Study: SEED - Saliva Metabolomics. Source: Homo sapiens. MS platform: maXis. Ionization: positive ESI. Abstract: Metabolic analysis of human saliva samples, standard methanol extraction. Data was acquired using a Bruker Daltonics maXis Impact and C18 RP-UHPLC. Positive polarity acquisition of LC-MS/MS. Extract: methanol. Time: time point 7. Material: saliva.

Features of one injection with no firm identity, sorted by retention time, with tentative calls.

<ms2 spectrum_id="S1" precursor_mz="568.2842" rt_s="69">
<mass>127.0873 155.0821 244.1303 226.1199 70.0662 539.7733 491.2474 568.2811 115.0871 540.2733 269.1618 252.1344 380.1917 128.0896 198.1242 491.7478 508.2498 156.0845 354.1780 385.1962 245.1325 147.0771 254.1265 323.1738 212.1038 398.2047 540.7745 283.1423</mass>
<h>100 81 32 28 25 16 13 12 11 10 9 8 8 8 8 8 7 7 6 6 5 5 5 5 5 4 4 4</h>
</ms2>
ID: Fragments with one fitting formula: 115.0871 C5H11N2O+, 70.0662 C4H8N+. Formula: undetermined. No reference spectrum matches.

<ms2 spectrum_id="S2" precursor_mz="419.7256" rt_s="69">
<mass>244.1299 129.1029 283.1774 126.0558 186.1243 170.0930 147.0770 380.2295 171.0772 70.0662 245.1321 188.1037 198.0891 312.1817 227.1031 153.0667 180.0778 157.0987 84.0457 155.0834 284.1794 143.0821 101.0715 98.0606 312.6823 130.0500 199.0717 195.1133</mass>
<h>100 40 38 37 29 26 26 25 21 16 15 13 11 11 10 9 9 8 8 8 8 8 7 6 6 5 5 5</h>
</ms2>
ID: Fragments with one fitting formula: 130.0500 C5H8NO3+, 101.0715 C4H9N2O+, 84.0457 C4H6NO+, 70.0662 C4H8N+. Formula: undetermined. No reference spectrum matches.

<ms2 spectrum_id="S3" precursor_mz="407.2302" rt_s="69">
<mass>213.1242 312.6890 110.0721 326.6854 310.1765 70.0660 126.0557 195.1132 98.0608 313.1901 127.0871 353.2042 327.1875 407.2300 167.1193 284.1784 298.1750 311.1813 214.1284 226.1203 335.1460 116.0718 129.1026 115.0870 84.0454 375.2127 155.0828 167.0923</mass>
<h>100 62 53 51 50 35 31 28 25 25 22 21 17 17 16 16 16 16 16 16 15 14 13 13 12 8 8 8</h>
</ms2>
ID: C20H31N4O5+; most likely C20H30N4O5 as [M+H]+. No structure assigned. This scan alone may not settle the call. Confidence 0.86.
Ranked candidates for C20H30N4O5 [M+H]+: O=C(O)C1CCCN1C(=O)C1CCCN1C(=O)C1CCCN1C(=O)C1CCCN1 (in silico): 0.18; O=C(OC(=O)C1CCCN1C(=O)C1CCCN1)C1CCCN1C(=O)C1CCCN1: 0.03; not listed: 0.79
Annotated peaks: m/z 70.0660 C4H8N+; m/z 84.0454 C4H6NO+; m/z 98.0608 C5H8NO+; m/z 110.0721 C5H8N3+; m/z 115.0870 C5H11N2O+; m/z 116.0718 C5H10NO2+; m/z 126.0557 C6H8NO2+; m/z 127.0871 C6H11N2O+; m/z 129.1026 C6H13N2O+; m/z 167.1193 C9H15N2O+; m/z 195.1132 C10H15N2O2+; m/z 213.1242 C10H17N2O3+; m/z 226.1203 C10H16N3O3+; m/z 298.1750 C14H24N3O4+; m/z 310.1765 C15H24N3O4+ (C5H7NO lost); m/z 407.2300 C20H31N4O5+ precursor

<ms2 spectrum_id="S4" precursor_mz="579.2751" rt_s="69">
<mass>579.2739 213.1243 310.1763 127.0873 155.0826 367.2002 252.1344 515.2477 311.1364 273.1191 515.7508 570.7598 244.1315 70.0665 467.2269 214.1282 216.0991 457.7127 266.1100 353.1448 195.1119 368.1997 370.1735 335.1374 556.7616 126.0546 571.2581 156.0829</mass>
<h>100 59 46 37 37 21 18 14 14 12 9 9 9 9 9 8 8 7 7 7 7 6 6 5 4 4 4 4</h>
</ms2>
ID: Fragments with one fitting formula: 70.0665 C4H8N+. Formula: undetermined. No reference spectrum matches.

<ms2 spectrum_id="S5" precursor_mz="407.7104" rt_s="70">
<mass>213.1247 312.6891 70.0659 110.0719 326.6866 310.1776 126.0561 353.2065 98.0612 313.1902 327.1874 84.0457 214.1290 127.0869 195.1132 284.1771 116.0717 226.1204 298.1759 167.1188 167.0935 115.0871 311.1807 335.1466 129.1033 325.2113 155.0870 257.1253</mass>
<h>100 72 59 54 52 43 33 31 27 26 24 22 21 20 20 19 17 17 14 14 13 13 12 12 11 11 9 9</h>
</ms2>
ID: Fragments with one fitting formula: 126.0561 C6H8NO2+, 116.0717 C5H10NO2+, 115.0871 C5H11N2O+, 98.0612 C5H8NO+, 84.0457 C4H6NO+, 70.0659 C4H8N+. Formula: undetermined. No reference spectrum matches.

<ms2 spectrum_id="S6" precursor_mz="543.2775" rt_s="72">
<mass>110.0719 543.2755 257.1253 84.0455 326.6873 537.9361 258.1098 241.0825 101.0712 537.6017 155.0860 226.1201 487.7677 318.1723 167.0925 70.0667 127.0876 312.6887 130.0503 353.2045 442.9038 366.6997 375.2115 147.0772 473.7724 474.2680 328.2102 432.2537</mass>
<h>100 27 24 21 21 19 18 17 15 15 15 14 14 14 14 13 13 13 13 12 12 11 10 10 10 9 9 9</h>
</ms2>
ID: Fragments with one fitting formula: 130.0503 C5H8NO3+, 101.0712 C4H9N2O+, 84.0455 C4H6NO+, 70.0667 C4H8N+. Formula: undetermined. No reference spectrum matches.

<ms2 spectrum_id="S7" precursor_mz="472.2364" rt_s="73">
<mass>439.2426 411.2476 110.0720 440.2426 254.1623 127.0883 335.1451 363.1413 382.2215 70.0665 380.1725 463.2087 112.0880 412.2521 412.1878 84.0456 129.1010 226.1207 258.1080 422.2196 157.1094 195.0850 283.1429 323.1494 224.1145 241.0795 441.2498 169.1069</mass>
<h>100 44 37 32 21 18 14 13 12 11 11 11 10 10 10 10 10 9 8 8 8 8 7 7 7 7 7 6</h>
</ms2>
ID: Fragments with one fitting formula: 127.0883 C6H11N2O+, 84.0456 C4H6NO+, 70.0665 C4H8N+. Formula: undetermined. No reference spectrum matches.

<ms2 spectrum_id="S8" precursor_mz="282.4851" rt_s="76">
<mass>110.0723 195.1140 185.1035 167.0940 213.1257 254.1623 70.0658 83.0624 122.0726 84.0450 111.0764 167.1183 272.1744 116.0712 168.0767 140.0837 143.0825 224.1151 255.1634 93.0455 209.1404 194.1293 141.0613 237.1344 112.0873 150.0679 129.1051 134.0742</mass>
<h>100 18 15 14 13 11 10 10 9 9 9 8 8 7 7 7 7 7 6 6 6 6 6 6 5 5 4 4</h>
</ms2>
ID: Fragments with one fitting formula: 70.0658 C4H8N+. Formula: undetermined. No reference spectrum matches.
